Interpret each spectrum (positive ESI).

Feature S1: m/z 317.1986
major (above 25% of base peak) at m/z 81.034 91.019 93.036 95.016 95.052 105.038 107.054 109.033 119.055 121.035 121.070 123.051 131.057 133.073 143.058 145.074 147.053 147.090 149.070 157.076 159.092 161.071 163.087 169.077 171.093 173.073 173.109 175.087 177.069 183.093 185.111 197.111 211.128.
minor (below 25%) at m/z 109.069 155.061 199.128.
Small ions: 161.071 C9H9N2O+, 157.076 C10H9N2+, 81.034 C5H5O+. Eluted at 179 s.

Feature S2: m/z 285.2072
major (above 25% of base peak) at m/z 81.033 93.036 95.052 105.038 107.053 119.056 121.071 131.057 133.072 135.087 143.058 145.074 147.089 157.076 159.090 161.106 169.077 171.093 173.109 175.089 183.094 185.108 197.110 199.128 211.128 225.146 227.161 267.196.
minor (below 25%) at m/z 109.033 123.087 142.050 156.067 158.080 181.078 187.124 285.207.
Mass differences fit H2O to 267.196. Small ions: 157.076 C10H9N2+, 81.033 C5H5O+. Eluted at 179 s.

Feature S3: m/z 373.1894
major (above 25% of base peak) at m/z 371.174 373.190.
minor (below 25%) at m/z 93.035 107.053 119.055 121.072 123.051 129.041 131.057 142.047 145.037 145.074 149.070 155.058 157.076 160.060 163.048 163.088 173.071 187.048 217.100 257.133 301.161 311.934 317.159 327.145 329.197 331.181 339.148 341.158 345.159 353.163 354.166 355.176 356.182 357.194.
Candidate ion formulas, none certain: C17H30N2O5P+, score 0.15. Eluted at 180 s.

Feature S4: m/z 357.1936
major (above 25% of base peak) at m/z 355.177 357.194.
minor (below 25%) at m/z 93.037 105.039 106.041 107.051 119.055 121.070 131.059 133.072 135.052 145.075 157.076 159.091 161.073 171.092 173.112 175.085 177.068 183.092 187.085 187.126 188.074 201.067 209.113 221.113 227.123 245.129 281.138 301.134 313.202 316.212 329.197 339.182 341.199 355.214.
Small ions: 171.092 C11H11N2+, 157.076 C10H9N2+. Candidate ion formulas, none certain: C17H30N2O4P+, score 0.26. Eluted at 180 s.

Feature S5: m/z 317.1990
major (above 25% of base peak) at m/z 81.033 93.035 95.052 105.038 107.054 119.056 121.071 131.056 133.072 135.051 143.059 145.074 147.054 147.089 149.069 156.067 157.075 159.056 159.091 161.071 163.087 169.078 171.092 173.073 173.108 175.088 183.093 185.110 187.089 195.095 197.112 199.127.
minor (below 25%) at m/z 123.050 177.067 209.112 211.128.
Small ions: 171.092 C11H11N2+, 81.033 C5H5O+. Eluted at 181 s.

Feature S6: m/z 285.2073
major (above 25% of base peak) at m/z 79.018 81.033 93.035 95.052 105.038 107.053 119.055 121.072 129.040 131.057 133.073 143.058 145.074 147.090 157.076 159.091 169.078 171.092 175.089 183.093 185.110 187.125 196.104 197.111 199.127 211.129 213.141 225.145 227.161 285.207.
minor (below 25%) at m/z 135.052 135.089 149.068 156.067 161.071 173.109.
Small ions: 157.076 C10H9N2+, 79.018 C5H3O+. Eluted at 181 s.

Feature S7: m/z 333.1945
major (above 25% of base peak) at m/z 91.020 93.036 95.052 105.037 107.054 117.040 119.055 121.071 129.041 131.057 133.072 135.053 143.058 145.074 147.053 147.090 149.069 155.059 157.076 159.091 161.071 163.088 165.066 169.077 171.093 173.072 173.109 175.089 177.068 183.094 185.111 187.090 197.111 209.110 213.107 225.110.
Small ions: 157.076 C10H9N2+. Eluted at 182 s.

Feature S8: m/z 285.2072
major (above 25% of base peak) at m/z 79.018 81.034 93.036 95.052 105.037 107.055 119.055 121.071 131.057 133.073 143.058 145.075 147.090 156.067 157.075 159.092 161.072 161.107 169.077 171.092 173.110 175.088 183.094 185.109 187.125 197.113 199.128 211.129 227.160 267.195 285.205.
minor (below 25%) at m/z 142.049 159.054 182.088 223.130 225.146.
Small ions: 171.092 C11H11N2+, 161.107 C10H13N2+, 81.034 C5H5O+, 79.018 C5H3O+. Eluted at 182 s.

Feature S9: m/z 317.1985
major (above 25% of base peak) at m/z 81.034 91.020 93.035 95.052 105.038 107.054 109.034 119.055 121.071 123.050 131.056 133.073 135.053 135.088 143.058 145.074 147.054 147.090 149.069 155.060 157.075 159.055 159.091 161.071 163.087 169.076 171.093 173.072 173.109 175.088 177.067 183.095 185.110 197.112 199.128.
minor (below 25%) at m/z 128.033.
Small ions: 81.034 C5H5O+. Eluted at 184 s.

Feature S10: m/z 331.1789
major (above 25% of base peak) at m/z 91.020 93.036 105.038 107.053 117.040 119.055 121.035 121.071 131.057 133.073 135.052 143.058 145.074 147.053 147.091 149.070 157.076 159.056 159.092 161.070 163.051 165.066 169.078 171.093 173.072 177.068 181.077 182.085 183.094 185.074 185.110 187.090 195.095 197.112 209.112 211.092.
Small ions: 157.076 C10H9N2+. Eluted at 185 s.

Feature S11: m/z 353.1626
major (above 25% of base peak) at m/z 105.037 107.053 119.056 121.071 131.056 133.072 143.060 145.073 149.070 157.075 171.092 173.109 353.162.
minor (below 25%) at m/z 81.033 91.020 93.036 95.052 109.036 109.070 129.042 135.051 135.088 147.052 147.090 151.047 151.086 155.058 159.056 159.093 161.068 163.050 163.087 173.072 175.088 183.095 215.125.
Small ions: 171.092 C11H11N2+, 151.086 C8H11N2O+, 143.060 C9H7N2+. Eluted at 185 s.

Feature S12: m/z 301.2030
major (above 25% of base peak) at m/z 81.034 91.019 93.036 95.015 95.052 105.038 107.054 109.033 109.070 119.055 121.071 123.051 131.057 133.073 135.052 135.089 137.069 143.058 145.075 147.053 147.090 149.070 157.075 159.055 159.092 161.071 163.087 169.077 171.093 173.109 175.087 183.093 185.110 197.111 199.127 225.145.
Small ions: 81.034 C5H5O+. Eluted at 185 s.

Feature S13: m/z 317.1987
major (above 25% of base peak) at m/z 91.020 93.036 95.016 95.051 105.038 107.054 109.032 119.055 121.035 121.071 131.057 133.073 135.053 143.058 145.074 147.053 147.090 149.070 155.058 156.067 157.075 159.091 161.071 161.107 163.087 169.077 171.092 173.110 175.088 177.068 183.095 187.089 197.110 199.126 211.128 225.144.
Small ions: 161.107 C10H13N2+, 157.075 C10H9N2+. Eluted at 185 s.

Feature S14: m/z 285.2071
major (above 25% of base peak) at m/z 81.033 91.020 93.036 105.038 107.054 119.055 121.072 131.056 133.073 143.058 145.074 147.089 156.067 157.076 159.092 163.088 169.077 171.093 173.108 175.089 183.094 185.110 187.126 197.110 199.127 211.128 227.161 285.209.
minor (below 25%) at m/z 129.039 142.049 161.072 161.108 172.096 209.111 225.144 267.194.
Small ions: 157.076 C10H9N2+. Eluted at 186 s.

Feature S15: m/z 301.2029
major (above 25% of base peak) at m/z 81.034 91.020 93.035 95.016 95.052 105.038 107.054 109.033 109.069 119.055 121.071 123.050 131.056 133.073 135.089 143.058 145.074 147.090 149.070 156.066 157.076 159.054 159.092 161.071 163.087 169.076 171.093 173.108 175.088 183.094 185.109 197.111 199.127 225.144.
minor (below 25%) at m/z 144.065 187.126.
Small ions: 157.076 C10H9N2+, 81.034 C5H5O+. Eluted at 186 s.

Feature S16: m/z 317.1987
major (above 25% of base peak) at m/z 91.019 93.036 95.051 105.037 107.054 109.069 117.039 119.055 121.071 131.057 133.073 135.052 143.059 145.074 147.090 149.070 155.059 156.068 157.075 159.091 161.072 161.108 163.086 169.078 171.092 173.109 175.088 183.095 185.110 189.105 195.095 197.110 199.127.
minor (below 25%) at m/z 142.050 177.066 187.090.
No annotation. Eluted at 187 s.

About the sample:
Species: Sarcophyton glaucum
MS platform: maXis
Preparation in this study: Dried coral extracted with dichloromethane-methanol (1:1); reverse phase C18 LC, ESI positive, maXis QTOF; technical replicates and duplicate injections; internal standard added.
Material: soft coral crude extract
Strain: S. glaucum clade D
Extract: dichloromethane-methanol (1:1)
Method: C18 reverse phase, ESI positive, maXis
Latitude and longitude as deposited: 7.70 N, 134.56 E
Project: Sarcophyton coral samples from Palau
Tags: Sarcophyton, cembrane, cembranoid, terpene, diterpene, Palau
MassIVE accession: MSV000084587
